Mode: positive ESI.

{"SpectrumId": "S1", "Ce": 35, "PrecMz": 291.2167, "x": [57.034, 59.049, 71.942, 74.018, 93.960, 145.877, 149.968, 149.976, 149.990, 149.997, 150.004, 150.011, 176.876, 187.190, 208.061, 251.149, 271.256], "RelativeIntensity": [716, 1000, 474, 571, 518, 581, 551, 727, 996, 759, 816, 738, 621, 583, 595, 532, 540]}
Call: Tentative composition C15H31O5+. A better scan would help confirm this. Some main peaks are unassigned, so the spectrum may be mixed. Retention time: 946 s.

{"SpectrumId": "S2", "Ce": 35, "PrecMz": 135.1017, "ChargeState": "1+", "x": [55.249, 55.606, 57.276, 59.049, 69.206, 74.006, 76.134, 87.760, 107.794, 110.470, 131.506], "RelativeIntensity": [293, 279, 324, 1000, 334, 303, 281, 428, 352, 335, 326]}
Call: Ion formula C6H15O3+; adduct and structure open. A better scan would help confirm this. Some main peaks are unassigned, so the spectrum may be mixed. Retention time: 947 s.

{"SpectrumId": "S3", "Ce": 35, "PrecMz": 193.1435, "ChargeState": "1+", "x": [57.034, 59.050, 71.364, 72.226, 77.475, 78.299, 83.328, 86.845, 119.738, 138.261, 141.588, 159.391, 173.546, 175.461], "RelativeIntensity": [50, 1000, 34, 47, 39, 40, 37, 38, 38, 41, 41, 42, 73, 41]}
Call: Likely formula C9H20O4 ([M+H]+, ion C9H21O4+). Class: Organooxygen compounds. Retention time: 947 s.
Assigned peaks: m/z 57.034 C3H5O+; m/z 59.050 C3H7O+
Chance of each structure for C9H20O4 [M+H]+: 2-[2-(2-hydroxypropoxy)propoxy]propan-1-ol, CC(O)COC(C)COC(C)CO 19%; 1-[2-(2-hydroxypropoxy)propoxy]propan-2-ol, CC(O)COCC(C)OCC(C)O 10%; 3-[3-(3-hydroxypropoxy)propoxy]propan-1-ol, OCCCOCCCOCCCO 7%; other 64%

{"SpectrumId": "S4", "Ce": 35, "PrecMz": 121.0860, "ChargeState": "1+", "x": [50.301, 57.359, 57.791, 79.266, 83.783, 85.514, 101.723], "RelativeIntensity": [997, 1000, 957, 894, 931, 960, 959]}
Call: Ion formula C5H13O3+; adduct and structure open. A better scan would help confirm this. Some main peaks are unassigned, so the spectrum may be mixed. Retention time: 947 s.

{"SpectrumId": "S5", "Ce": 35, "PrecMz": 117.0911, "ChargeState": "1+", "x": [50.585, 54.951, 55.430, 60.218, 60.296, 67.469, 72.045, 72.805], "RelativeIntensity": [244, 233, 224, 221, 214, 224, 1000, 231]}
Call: Ion formula C6H13O2+; adduct and structure open. A better scan would help confirm this. Some main peaks are unassigned, so the spectrum may be mixed. Retention time: 948 s.

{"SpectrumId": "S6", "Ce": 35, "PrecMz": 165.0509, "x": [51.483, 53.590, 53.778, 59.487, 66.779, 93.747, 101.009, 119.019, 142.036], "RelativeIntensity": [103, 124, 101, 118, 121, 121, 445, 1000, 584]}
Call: Likely magnesium adduct ion: MgC6H9N2O2+. Retention time: 948 s.

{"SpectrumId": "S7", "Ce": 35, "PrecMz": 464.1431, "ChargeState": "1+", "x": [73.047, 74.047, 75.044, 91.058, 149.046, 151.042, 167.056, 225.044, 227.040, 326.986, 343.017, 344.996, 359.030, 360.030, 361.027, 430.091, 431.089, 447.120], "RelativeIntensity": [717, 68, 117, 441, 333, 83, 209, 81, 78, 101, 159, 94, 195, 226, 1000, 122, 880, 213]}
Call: Formula: undetermined. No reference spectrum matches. Retention time: 949 s.

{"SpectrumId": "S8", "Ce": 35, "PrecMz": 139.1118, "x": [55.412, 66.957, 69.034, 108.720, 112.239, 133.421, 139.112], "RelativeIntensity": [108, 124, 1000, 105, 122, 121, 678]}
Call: Ion formula C9H15O+; adduct and structure open. A better scan would help confirm this. Retention time: 951 s.
Assigned peaks: m/z 69.034 C4H5O+ (C5H10 lost); m/z 139.112 C9H15O+ precursor
Chance of each structure for C9H14O [M+H]+: Isophorone, CC1=CC(=O)CC(C)(C)C1 33%; other 67%

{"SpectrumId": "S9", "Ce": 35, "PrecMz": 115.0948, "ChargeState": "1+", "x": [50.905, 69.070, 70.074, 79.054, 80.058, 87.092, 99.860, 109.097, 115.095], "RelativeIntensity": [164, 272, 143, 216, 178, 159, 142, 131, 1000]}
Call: Ion formula C6H12NO+; adduct and structure open. The selected precursor is its M+1 isotope peak. The spectrum may be mixed. Retention time: 951 s.

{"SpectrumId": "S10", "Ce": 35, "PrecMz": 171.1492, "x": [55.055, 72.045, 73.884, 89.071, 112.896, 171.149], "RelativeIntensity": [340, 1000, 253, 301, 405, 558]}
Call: Likely formula C9H18N2O ([M+H]+, ion C9H19N2O+). Class: Organic carbonic acids and derivatives. Retention time: 951 s.
Assigned peaks: m/z 55.055 C4H7+; m/z 72.045 C3H6NO+ (C6H13N lost); m/z 89.071 C3H9N2O+ (C6H10 lost); m/z 171.149 C9H19N2O+ precursor
Chance of each structure for C9H18N2O [M+H]+: 3-Cyclohexyl-1,1-dimethylurea, CN(C)C(=O)NC1CCCCC1 42%; 1,1-dimethyl-3-(2-methylcyclopentyl)urea, CC1CCCC1NC(=O)N(C)C 4%; other 54%

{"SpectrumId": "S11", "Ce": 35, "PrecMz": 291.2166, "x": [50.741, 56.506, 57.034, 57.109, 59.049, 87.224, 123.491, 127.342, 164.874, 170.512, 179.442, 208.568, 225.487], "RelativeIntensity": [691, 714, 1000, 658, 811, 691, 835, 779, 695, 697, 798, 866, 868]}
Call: Tentative composition C15H31O5+. Some main peaks are unassigned, so the spectrum may be mixed. Retention time: 952 s.

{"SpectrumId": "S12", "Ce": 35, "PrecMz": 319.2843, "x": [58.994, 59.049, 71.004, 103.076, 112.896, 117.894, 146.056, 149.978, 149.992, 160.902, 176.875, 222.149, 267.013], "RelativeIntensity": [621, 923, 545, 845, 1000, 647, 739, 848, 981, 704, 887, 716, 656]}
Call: Tentative composition C18H39O4+. This ion alone may not settle the call. Some main peaks are unassigned, so the spectrum may be mixed. Retention time: 952 s.

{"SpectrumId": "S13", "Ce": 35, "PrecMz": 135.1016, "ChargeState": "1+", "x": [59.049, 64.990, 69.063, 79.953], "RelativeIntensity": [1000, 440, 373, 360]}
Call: Likely formula C6H14O3 ([M+H]+, ion C6H15O3+). Some main peaks are unassigned, so the spectrum may be mixed. Retention time: 952 s.

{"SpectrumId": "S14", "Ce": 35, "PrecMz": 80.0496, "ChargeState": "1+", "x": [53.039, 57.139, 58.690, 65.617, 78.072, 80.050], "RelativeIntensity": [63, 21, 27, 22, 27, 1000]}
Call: Ion formula C5H6N+; adduct and structure open. A better scan would help confirm this. Retention time: 953 s.

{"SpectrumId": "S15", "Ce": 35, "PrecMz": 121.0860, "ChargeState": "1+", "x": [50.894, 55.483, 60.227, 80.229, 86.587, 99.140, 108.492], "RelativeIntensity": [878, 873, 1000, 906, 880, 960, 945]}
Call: Tentative composition C5H13O3+. A better scan would help confirm this. Some main peaks are unassigned, so the spectrum may be mixed. Retention time: 953 s.

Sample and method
Organism: Vibrio cholerae
Instrument: Thermo Fusion Orbitrap
Material: bacterial cells
Strain: N16961 background
Method: hilic pos
Sample: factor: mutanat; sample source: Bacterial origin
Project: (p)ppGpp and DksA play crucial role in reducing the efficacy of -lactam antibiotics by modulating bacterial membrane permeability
